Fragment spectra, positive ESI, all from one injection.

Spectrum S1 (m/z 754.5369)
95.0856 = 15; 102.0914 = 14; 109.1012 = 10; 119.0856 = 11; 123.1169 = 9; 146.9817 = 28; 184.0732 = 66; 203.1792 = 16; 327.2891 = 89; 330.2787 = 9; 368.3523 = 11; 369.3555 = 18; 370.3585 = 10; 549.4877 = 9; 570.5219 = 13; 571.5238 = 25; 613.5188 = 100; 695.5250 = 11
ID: Best ion formula, uncertain: C42H77NO8P+. A better scan would help confirm this. Estimated probability 0.80. Retention 55.3 min.
Annotated peaks: 613.5188: C40H69O4+ (C2H8NO4P lost) | 549.4877: C35H65O4+ | 369.3555: C27H45+ | 368.3523: C23H46NO2+ | 330.2787: C22H36NO+ | 327.2891: C20H39O3+ | 203.1792: C15H23+ | 184.0732: C5H15NO4P+ | 123.1169: C9H15+ | 119.0856: C9H11+ | 109.1012: C8H13+ | 102.0914: C5H12NO+ | 95.0856: C7H11+

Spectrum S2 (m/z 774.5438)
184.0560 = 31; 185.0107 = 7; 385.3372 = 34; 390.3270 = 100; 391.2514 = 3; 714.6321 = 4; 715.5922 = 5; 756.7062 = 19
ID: Best ion formula, uncertain: C45H77NO7P+. Estimated probability 0.51. Retention 55.6 min.

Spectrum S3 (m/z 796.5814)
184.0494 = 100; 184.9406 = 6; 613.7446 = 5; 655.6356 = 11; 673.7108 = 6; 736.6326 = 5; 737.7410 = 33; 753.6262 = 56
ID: Best ion formula, uncertain: C45H83NO8P+. A better scan would help confirm this. Estimated probability 0.88. Retention 55.4 min.

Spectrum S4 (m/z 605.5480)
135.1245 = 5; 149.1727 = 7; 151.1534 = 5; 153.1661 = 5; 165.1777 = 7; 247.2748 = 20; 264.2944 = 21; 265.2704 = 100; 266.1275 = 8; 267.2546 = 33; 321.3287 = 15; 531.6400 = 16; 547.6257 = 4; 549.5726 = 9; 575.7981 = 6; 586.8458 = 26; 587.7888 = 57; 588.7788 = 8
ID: Ion formula C39H73O4+; adduct and structure open. A better scan would help confirm this. Retention 55.0 min.

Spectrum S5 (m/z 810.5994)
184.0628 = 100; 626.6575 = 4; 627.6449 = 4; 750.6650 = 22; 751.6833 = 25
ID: Best ion formula, uncertain: C46H85NO8P+. A better scan would help confirm this. Estimated probability 0.65. Retention 56.3 min.
Annotated peaks: 627.6449: C44H83O+ (C2H2NO7P lost) | 626.6575: C44H84N+ (C2HO8P lost)

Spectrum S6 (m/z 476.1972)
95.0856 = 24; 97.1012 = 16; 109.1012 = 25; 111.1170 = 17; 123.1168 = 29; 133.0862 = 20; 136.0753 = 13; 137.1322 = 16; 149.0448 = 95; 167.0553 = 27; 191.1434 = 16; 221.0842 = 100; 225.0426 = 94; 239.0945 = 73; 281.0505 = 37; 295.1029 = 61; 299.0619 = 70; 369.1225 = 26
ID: Low-mass fragments fit 111.1170 C8H15+, 97.1012 C7H13+. No confident formula. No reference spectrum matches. Retention 55.2 min.

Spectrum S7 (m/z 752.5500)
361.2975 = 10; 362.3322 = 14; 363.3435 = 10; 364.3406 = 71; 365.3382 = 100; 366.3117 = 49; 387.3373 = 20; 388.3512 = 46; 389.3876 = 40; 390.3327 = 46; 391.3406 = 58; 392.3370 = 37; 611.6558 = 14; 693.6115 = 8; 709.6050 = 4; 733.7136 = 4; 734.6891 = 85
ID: Best ion formula, uncertain: C43H77NO7P+. What was isolated is the M+2 isotope of that ion. Retention 55.8 min.

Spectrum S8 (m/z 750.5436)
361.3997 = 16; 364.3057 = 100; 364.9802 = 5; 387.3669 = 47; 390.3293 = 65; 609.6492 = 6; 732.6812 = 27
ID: Ion formula C43H77NO7P+; adduct and structure open. A better scan would help confirm this. Retention 55.8 min.

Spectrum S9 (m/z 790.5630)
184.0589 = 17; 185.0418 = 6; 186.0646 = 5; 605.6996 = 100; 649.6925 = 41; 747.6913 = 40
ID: Best ion formula, uncertain: C42H81NO10P+. A better scan would help confirm this. Much of the strong signal is not assigned to this ion. Retention 57.0 min.

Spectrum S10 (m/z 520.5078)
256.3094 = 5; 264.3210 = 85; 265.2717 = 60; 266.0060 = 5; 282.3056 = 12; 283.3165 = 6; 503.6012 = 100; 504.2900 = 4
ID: Ion formula C34H66NO2+; adduct and structure open. A better scan would help confirm this. Much of the strong signal is not assigned to this ion. Retention 55.8 min.

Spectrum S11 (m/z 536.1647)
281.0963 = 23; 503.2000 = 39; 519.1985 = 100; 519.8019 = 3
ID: Reads as siloxane background ion. A better scan would help confirm this. Estimated probability 0.93. Retention 55.8 min.

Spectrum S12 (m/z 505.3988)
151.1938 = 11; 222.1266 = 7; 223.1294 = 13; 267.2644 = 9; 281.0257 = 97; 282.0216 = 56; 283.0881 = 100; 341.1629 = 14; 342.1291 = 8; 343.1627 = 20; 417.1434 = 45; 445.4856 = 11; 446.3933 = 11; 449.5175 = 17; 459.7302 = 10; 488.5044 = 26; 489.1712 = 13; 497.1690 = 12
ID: Reads as siloxane background ion. A better scan would help confirm this. Estimated probability 0.92. Retention 55.3 min.

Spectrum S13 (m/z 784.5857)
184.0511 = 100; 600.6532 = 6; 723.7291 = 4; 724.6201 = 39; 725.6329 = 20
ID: Best ion formula, uncertain: C44H83NO8P+. A better scan would help confirm this. Estimated probability 0.70. Retention 55.5 min.

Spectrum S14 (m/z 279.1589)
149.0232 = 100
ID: [M+H]+ of C16H22O4; a weak lead is Dibutyl phthalate, CCCCOC(=O)c1ccccc1C(=O)OCCCC or something close to it. Estimated probability 0.52. Retention 57.2 min.
Annotated peaks: 149.0232: C8H5O3+ (C8H18O lost)
Possible structures for C16H22O4 [M+H]+ (probability): Dibutyl phthalate, CCCCOC(=O)c1ccccc1C(=O)OCCCC (0.52) | Diisobutyl phthalate, CC(C)COC(=O)c1ccccc1C(=O)OCC(C)C (0.07) | MEHP, CCCCC(CC)COC(=O)c1ccccc1C(=O)O (0.05) | something else (0.36)

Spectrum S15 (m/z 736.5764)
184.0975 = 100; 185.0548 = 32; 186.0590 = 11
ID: Best ion formula, uncertain: C43H78NO8+. A better scan would help confirm this. Estimated probability 0.72. Retention 56.2 min.
Annotated peaks: 184.0975: C9H14NO3+

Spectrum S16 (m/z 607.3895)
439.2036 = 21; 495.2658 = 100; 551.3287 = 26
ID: C38H56O4P+; most likely C38H55O4P as [M+H]+. No structure assigned. A better scan would help confirm this. Estimated probability 0.82. Retention 54.9 min.
Annotated peaks: 551.3287: C34H48O4P+ (C4H8 lost) | 495.2658: C30H40O4P+ (C8H16 lost) | 439.2036: C26H32O4P+ (C12H24 lost)
Possible structures for C38H55O4P [M+H]+ (probability): CC(C)(C)c1ccc(OP(=O)(Oc2ccc(C(C)(C)C)cc2C(C)(C)C)Oc2ccc(C(C)(C)C)cc2C(C)(C)C)cc1 (in silico) (0.13) | (2-tert-butylphenyl) bis(2,4-ditert-butylphenyl) phosphate, CC(C)(C)c1ccc(OP(=O)(Oc2ccccc2C(C)(C)C)Oc2ccc(C(C)(C)C)cc2C(C)(C)C)c(C(C)(C)C)c1 (0.03) | something else (0.84)

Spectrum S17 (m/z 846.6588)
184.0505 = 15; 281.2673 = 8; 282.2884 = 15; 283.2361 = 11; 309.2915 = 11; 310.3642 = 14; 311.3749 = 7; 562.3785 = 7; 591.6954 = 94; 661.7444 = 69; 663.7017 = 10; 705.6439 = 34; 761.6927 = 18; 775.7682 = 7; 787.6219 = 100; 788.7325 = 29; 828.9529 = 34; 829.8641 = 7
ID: Best ion formula, uncertain: C54H88NO6+. A better scan would help confirm this. Much of the strong signal is not assigned to this ion. Retention 56.2 min.

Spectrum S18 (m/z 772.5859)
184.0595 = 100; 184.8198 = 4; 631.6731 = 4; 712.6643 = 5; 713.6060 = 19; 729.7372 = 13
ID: C43H83NO8P+; most likely C43H82NO8P as [M+H]+. No structure assigned. A better scan would help confirm this. Estimated probability 0.87. Retention 56.4 min.
Annotated peaks: 184.0595: C8H10NO4+

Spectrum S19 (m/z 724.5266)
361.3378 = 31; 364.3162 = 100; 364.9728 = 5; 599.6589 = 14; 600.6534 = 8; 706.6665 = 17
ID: Ion formula C41H75NO7P+; adduct and structure open. Class: Glycerophospholipids. A better scan would help confirm this. Estimated probability 0.98. Retention 56.3 min.

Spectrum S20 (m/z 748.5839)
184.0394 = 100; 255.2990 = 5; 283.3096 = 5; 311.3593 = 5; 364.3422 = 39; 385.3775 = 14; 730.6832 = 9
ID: Probably PC 33:0, C41H82NO8P, as [M+H]+. A better scan would help confirm this. Estimated probability 0.84. Retention 56.3 min.
Annotated peaks: 184.0394: C11H6NO2+

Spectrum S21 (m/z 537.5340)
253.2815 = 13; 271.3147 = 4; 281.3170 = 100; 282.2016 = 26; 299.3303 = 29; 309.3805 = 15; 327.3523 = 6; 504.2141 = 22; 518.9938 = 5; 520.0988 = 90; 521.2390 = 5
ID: Ion formula C34H69N2O2+; adduct and structure open. A better scan would help confirm this. Much of the strong signal is not assigned to this ion. Retention 57.4 min.

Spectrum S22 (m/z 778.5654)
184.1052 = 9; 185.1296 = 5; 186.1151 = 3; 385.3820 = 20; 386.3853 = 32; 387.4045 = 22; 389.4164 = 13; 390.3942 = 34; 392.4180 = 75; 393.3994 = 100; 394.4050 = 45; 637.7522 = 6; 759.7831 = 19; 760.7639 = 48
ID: Best ion formula, uncertain: C45H79NO7P+. What was isolated is the M+2 isotope of that ion. Retention 57.6 min.

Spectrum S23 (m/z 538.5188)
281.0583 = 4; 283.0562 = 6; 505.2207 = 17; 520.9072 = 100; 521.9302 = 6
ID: Best ion formula, uncertain: C34H68NO3+. A better scan would help confirm this. Much of the strong signal is not assigned to this ion. Retention 55.8 min.

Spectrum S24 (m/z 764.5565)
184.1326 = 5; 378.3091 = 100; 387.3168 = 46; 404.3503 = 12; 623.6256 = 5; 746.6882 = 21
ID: Best ion formula, uncertain: C44H79NO7P+. A better scan would help confirm this. Estimated probability 0.69. Retention 57.2 min.
Annotated peaks: 404.3503: C26H46NO2+ | 378.3091: C20H45NO3P+ | 184.1326: C10H18NO2+

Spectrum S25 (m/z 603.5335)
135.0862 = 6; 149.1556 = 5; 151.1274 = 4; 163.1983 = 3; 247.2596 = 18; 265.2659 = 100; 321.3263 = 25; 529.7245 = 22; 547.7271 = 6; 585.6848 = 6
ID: Ion formula C39H71O4+; adduct and structure open. A better scan would help confirm this. Much of the strong signal is not assigned to this ion. Retention 56.5 min.

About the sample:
Organism or sample type: Homo sapiens
MS platform: LTQ Orbitrap Velos
Method: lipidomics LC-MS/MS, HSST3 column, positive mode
Material: primary lung fibroblasts
Time: 48 h
Treatment: mock infection (control)
Dataset: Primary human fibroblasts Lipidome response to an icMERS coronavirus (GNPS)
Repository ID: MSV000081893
